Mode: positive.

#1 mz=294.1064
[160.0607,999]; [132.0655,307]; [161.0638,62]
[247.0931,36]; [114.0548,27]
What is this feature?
Candidate ion formulas, none certain: C13H16N3O5+ (score 0.09, explains 85%). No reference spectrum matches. Elutes at 0.4 min.

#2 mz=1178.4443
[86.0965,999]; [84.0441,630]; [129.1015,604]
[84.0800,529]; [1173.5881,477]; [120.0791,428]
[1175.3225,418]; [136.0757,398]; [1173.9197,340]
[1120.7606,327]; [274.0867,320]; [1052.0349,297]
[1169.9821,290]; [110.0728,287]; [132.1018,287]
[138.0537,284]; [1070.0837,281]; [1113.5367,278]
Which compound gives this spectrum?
Small ions: 86.0965 C5H12N+, 84.0800 C5H10N+. Possible markers: 86.0965 (leucine or isoleucine immonium), 84.0800 (lysine or pipecolate immonium). Formula: undetermined. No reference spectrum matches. Elutes at 3.3 min.

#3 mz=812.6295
[184.0737,999]; [810.5907,112]; [186.0735,81] C8H12NO4+
[529.2681,61]; [809.6000,55]; [691.3257,54]
[727.6309,50]; [775.0744,47]; [383.0049,45]
[723.1127,45]; [458.7722,44]; [749.4803,44]
[185.0724,42]; [605.8267,42]; [494.6809,41]
[610.4395,40]; [629.5457,35]; [669.2111,35]
Annotation?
Best ion formula, uncertain: C45H87N3O7P+. This ion alone may not settle the call. Elutes at 5.0 min.

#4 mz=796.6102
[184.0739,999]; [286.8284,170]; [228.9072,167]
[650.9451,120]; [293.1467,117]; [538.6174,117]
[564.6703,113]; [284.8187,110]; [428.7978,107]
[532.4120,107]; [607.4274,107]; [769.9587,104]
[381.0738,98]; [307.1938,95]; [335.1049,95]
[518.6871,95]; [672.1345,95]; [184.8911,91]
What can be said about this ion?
Tentatively the lipid PC O-38:5 (C46H84NO7P, [M+H]+). The selected precursor is its M+2 isotope peak. Elutes at 5.6 min.

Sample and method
Organism or sample type: Homo sapiens
Acquired on: maXis
Project: DrugMetabolism
Keywords: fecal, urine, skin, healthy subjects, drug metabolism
